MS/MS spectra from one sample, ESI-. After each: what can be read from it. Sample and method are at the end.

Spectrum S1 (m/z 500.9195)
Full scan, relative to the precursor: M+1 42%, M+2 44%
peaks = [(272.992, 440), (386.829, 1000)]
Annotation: Likely inorganic or metal-containing ion. A better scan would help confirm this. Estimated probability 0.78. It comes off at 559 s. Energy setting: 35.

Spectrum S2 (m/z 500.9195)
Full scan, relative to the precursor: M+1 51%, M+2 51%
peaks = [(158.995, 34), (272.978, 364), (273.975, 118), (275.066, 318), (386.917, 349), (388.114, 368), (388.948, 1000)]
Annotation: Likely inorganic or metal-containing ion. Estimated probability 0.65. It comes off at 564 s. Energy setting: 35.

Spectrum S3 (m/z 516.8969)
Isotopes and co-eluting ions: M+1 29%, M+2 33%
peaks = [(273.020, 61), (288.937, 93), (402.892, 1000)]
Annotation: Likely inorganic or metal-containing ion. A better scan would help confirm this. Estimated probability 0.78. It comes off at 557 s. Energy setting: 35.

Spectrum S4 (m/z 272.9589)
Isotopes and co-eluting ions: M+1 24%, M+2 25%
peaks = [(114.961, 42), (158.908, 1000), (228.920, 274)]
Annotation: Likely inorganic or metal-containing ion. A better scan would help confirm this. Estimated probability 0.78. It comes off at 554 s. Energy setting: 35.

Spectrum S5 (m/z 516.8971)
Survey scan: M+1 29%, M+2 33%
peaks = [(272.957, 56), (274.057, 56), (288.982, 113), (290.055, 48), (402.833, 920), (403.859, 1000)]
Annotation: Likely inorganic or metal-containing ion. Estimated probability 0.65. It comes off at 560 s. Energy setting: 35.

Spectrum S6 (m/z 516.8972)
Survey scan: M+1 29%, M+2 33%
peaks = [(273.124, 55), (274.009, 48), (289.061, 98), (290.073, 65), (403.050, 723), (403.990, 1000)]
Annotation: Likely inorganic or metal-containing ion. A better scan would help confirm this. Estimated probability 0.78. It comes off at 562 s. Energy setting: 35.

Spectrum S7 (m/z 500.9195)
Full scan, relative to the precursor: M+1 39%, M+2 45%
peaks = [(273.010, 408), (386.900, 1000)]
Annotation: Likely inorganic or metal-containing ion. A better scan would help confirm this. Estimated probability 0.78. It comes off at 561 s. Energy setting: 35.

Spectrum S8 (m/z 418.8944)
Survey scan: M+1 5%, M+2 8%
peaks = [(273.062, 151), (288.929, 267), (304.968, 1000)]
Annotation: Likely inorganic or metal-containing ion. Estimated probability 0.65. It comes off at 555 s. Energy setting: 35.

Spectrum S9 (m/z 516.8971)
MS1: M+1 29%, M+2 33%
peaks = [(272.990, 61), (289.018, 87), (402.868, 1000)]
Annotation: Likely inorganic or metal-containing ion. A better scan would help confirm this. Estimated probability 0.78. It comes off at 559 s. Energy setting: 35.

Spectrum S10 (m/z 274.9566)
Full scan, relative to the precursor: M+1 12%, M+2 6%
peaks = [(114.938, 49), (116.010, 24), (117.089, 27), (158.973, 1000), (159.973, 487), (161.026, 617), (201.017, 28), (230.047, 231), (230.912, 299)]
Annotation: Likely inorganic or metal-containing ion. A better scan would help confirm this. Estimated probability 0.78. It comes off at 564 s. Energy setting: 35.

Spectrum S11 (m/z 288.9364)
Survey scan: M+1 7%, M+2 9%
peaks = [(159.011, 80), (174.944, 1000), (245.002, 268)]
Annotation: Likely inorganic or metal-containing ion. Estimated probability 0.65. It comes off at 553 s. Energy setting: 35.

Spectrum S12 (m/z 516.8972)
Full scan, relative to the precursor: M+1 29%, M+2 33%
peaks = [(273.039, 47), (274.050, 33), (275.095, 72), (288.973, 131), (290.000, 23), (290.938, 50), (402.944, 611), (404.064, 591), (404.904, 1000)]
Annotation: Likely inorganic or metal-containing ion. A better scan would help confirm this. Estimated probability 0.78. It comes off at 562 s. Energy setting: 35.

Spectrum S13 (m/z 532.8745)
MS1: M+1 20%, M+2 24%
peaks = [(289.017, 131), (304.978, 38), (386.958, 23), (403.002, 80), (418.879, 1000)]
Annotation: Likely inorganic or metal-containing ion. Estimated probability 0.80. It comes off at 561 s. Energy setting: 35.

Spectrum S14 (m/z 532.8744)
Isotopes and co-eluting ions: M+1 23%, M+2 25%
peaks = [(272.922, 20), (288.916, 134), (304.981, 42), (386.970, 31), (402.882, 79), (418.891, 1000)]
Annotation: Likely inorganic or metal-containing ion. Estimated probability 0.80. It comes off at 559 s. Energy setting: 35.

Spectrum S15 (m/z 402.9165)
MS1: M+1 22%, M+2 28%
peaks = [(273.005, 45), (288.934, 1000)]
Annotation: Likely inorganic or metal-containing ion. A better scan would help confirm this. Estimated probability 0.78. It comes off at 554 s. Energy setting: 35.

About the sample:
Listed for the study as a whole: Petroselinum crispum, blank sample
Instrument: LTQ-FT (Thermo Fisher Scientific)
This injection: tissue: shoot; treatment: greenhouse grown; cultivar: Paramount; organism: Petroselinum crispum
Title: LC-MS analysis of parsley
Repository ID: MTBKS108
